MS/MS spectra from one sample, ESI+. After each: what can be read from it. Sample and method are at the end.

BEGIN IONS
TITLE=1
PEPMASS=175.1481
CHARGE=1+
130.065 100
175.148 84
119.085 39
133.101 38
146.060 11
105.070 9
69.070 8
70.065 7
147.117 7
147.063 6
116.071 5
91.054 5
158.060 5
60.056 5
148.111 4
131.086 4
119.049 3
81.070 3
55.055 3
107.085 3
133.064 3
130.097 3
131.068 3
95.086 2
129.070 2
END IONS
Best ion formula, uncertain: C13H19+. A better scan would help confirm this. RT = 2.4 min

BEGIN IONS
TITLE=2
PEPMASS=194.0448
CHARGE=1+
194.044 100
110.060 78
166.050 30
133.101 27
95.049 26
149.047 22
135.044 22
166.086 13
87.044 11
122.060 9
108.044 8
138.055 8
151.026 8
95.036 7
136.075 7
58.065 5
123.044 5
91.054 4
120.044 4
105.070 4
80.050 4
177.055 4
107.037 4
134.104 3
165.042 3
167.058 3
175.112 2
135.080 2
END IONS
Tentatively DIMBOA, COc1ccc2c(c1)OC(O)C(=O)N2O (C9H9NO5, [M+H-H2O]+). RT = 2.2 min.
Chance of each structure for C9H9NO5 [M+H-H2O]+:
  DIMBOA, COc1ccc2c(c1)OC(O)C(=O)N2O, p=59%
  something else, p=41%
Peaks:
  194.044 precursor
  166.050 C8H8NO3+ (loss of CO)
  151.026 C7H5NO3+•
  149.047 C8H7NO2+•
  138.055 C7H8NO2+ (loss of C2O2)
  135.044 C8H7O2+ (loss of CHNO2)
  123.044 C7H7O2+ (loss of C2HNO2)
  122.060 C7H8NO+ (loss of C2O3)
  120.044 C7H6NO+ (loss of C2H2O3)
  110.060 C6H8NO+ (loss of C3O3)
  108.044 C6H6NO+ (loss of C3H2O3)
  95.049 C6H7O+ (loss of C3HNO3)
  91.054 C7H7+
  80.050 C5H6N+

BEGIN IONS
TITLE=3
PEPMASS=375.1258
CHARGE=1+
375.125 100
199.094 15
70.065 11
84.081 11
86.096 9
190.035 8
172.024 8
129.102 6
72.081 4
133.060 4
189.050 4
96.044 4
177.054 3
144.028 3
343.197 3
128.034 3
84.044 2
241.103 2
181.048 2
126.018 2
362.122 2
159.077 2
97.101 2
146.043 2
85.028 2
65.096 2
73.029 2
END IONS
Losses from the precursor: C6H8O6 to 199.094. Low-mass fragments fit 159.077 C6H11N2O3+, 129.102 C6H13N2O+, 128.034 C5H6NO3+, 97.101 C7H13+, 96.044 C5H6NO+, 86.096 C5H12N+, 85.028 C4H5O2+, 84.081 C5H10N+, 84.044 C4H6NO+, 73.029 C3H5O2+, 72.081 C4H10N+, 70.065 C4H8N+. Commonly read as 86.096 (leucine or isoleucine immonium), 84.081 (lysine or pipecolate immonium), 84.044 (glutamate or glutamine fragment), though other structures fit. Candidate ion formulas, none certain: C12H19N6O8+ (score 0.08, explains 93%). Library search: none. RT = 2.3 min

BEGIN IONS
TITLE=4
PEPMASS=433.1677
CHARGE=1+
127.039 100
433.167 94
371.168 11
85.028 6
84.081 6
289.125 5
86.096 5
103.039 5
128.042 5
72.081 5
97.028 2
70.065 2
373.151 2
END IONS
Low-mass fragments fit 127.039 C6H7O3+, 86.096 C5H12N+, 85.028 C4H5O2+, 84.081 C5H10N+. Formula: undetermined. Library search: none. RT = 2.1 min

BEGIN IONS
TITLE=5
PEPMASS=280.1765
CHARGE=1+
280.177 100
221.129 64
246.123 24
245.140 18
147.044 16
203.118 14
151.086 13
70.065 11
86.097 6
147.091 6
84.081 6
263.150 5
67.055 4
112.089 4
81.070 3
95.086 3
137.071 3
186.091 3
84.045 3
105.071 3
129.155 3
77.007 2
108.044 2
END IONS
Losses from the precursor: H2O + NH3 to 245.140. Candidate ion formulas, none certain: C13H22N5O2+ (score 0.87, explains 86%). If right, neutral C13H21N5O2, [M+H]+. If C13H22N5O2+: fragments: 263.150 C13H19N4O2+, 245.140 C13H17N4O+, 221.129 C12H17N2O2+, 203.118 C12H15N2O+, 151.086 C8H11N2O+, 147.091 C9H11N2+, 147.044 C9H7O2+, 137.071 C7H9N2O+, 105.071 C8H9+, 95.086 C7H11+, 86.097 C5H12N+, 84.081 C5H10N+, 84.045 C4H6NO+, 81.070 C6H9+, 70.065 C4H8N+, 67.055 C5H7+. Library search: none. RT = 2.1 min

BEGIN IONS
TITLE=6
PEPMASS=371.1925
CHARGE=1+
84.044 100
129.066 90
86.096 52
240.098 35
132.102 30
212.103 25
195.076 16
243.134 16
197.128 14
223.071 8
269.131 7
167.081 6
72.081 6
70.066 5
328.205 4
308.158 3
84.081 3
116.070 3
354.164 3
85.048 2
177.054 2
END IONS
C16H27N4O6+; most likely C16H26N4O6 as [M+H]+. No structure assigned. RT = 2.3 min.
Chance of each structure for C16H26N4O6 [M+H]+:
  CC(C)CC(NC(=O)C(CCC(N)=O)NC(=O)C1CCC(=O)N1)C(=O)O (in silico), p=9%
  CCC(C)C(NC(=O)C(CCC(N)=O)NC(=O)C1CCC(=O)N1)C(=O)O (in silico), p=3%
  something else, p=88%
Peaks:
  243.134 C11H19N2O4+
  240.098 C10H14N3O4+
  223.071 C10H11N2O4+
  212.103 C9H14N3O3+
  197.128 C10H17N2O2+
  195.076 C9H11N2O3+
  167.081 C8H11N2O2+
  132.102 C6H14NO2+
  129.066 C5H9N2O2+
  86.096 C5H12N+
  84.044 C4H6NO+
  72.081 C4H10N+
  70.066 C4H8N+

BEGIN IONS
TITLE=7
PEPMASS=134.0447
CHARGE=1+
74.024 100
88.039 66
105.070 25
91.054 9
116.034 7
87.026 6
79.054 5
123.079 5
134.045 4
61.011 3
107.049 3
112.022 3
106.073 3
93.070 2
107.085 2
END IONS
[M+H]+ of C4H7NO4, probably Aspartic acid, NC(CC(=O)O)C(=O)O. RT = 2.1 min.
Chance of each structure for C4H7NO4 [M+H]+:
  Aspartic acid, NC(CC(=O)O)C(=O)O, p=80%
  2-acetyloxy-2-aminoacetic acid, CC(=O)OC(N)C(=O)O, p=3%
  something else, p=17%
Peaks:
  134.045 precursor
  116.034 C4H6NO3+ (loss of H2O)
  88.039 C3H6NO2+ (loss of CH2O2)
  74.024 C2H4NO2+ (loss of C2H4O2)

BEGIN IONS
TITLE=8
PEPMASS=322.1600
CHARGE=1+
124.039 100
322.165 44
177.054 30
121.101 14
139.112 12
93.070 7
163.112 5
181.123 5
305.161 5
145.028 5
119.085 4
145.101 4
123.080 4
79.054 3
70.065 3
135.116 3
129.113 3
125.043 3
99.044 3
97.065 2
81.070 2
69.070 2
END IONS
Low-mass fragments fit 163.112 C11H15O+, 139.112 C9H15O+, 124.039 C6H6NO2+, 121.101 C9H13+, 93.070 C7H9+. Formula: undetermined. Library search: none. RT = 2.1 min

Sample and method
Source given for the study: C57BL/6N
MS platform: Q Exactive
Study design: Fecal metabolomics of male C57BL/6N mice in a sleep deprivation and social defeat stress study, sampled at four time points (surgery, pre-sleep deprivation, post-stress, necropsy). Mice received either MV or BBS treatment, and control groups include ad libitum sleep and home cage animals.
Latitude and longitude as deposited: 42.06 N, 87.67 W
Method: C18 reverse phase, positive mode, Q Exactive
Extract: methanol-water (1:1)
Material: control food
Time: post stress
Study: ONR Primary - Stool
